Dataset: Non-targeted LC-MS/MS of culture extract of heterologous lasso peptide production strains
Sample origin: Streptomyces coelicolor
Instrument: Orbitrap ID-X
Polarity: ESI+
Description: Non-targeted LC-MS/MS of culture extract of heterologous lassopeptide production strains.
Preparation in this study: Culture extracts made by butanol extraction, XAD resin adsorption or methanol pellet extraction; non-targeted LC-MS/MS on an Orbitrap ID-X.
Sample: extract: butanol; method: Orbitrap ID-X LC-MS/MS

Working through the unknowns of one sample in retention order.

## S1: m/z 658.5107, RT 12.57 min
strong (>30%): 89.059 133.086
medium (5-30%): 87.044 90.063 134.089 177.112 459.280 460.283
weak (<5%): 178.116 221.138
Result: Likely formula C33H68O11 ([M+NH4]+, ion C33H72NO11+). Class: Organooxygen compounds.
Chance of each structure for C33H68O11 [M+NH4]+: CCCCCCCCCCCC(C)OCCOCCOCCOCCOCCOCCOCCOCCOCCOCCO (21%); C13-Alcohol-10-ethoxylate, CCCCCCCCCCCCCOCCOCCOCCOCCOCCOCCOCCOCCOCCOCCO (17%); other (62%)
Fragment ions: 87.044 C4H7O2+; 89.059 C4H9O2+; 133.086 C6H13O3+; 177.112 C8H17O4+; 459.280 C20H43O11+ (C13H29N lost)

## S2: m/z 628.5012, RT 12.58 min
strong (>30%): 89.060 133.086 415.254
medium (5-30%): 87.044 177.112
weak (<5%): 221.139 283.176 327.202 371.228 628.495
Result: [M+NH4]+ of C32H66O10; a weak lead is CCCCCCCCCCCCCCOCCOCCOCCOCCOCCOCCOCCOCCOCCO or something close to it.
Chance of each structure for C32H66O10 [M+NH4]+: CCCCCCCCCCCCCCOCCOCCOCCOCCOCCOCCOCCOCCOCCO (66%); other (34%)
Fragment ions: 87.044 C4H7O2+; 89.060 C4H9O2+; 133.086 C6H13O3+; 177.112 C8H17O4+; 415.254 C18H39O10+; 628.495 precursor

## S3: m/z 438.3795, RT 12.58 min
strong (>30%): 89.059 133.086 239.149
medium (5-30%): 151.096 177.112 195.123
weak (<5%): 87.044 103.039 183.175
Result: Likely formula C23H48O6 ([M+NH4]+, ion C23H52NO6+). Class: Organooxygen compounds.
Chance of each structure for C23H48O6 [M+NH4]+: 2-[2-[2-[2-(2-tridecoxyethoxy)ethoxy]ethoxy]ethoxy]ethanol, CCCCCCCCCCCCCOCCOCCOCCOCCOCCO (13%); CCCCCCCCCCCC(C)OCCOCCOCCOCCOCCO (in silico) (8%); CCCCCCCC(CCCCC)OCCOCCOCCOCCOCCO (3%); other (76%)
Fragment ions: 151.096 C6H15O4+; 195.123 C8H19O5+; 239.149 C10H23O6+ (C13H29N lost)

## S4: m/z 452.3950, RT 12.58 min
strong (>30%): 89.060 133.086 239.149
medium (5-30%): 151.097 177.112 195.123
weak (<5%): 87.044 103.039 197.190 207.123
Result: Likely CCCCCCCCCCCCCCOCCOCCOCCOCCOCCO or a close isomer (C24H50O6, [M+NH4]+). Class: Organooxygen compounds.
Chance of each structure for C24H50O6 [M+NH4]+: CCCCCCCCCCCCCCOCCOCCOCCOCCOCCO (75%); other (25%)
Fragment ions: 151.097 C6H15O4+; 195.123 C8H19O5+; 239.149 C10H23O6+

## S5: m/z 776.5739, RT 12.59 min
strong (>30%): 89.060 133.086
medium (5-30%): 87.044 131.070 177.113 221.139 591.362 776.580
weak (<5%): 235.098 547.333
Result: Tentative composition C38H82NO14+. Class: Organooxygen compounds.
Chance of each structure for C38H78O14 [M+NH4]+: CCCCCCCCCCCCOCCOCCOCCOCCOCCOCCOCCOCCOCCOCCOCCOCCOCCO (42%); other (58%)
Fragment ions: 87.044 C4H7O2+; 89.060 C4H9O2+; 131.070 C6H11O3+; 133.086 C6H13O3+; 177.113 C8H17O4+; 221.139 C10H21O5+; 547.333 C24H51O13+; 776.580 precursor

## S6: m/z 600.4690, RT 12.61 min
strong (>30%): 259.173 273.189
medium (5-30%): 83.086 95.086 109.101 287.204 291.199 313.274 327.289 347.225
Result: Ion formula C30H66NO10+; adduct and structure open. A better scan would help confirm this. Much of the strong signal is not assigned to this ion.

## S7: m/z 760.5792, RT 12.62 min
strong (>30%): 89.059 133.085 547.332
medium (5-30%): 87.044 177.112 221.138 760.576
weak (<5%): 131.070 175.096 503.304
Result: Likely formula C38H78O13 ([M+NH4]+, ion C38H82NO13+). Class: Organooxygen compounds.
Chance of each structure for C38H78O13 [M+NH4]+: CCCCCCCCCCCCCCOCCOCCOCCOCCOCCOCCOCCOCCOCCOCCOCCOCCO (36%); CCCCCCCCCCCCC(C)OCCOCCOCCOCCOCCOCCOCCOCCOCCOCCOCCOCCO (in silico) (3%); other (61%)
Fragment ions: 87.044 C4H7O2+; 89.059 C4H9O2+; 131.070 C6H11O3+; 133.085 C6H13O3+; 177.112 C8H17O4+; 221.138 C10H21O5+; 547.332 C24H51O13+; 760.576 precursor

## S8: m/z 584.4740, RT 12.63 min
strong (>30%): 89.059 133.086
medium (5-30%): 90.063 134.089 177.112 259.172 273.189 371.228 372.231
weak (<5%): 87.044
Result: [M+NH4]+ of C30H62O9; a weak lead is CCCCCCCCCCCCCCOCCOCCOCCOCCOCCOCCOCCOCCO or something close to it. Class: Organooxygen compounds.
Chance of each structure for C30H62O9 [M+NH4]+: CCCCCCCCCCCCCCOCCOCCOCCOCCOCCOCCOCCOCCO (57%); other (43%)
Fragment ions: 87.044 C4H7O2+; 89.059 C4H9O2+; 133.086 C6H13O3+; 177.112 C8H17O4+; 371.228 C16H35O9+
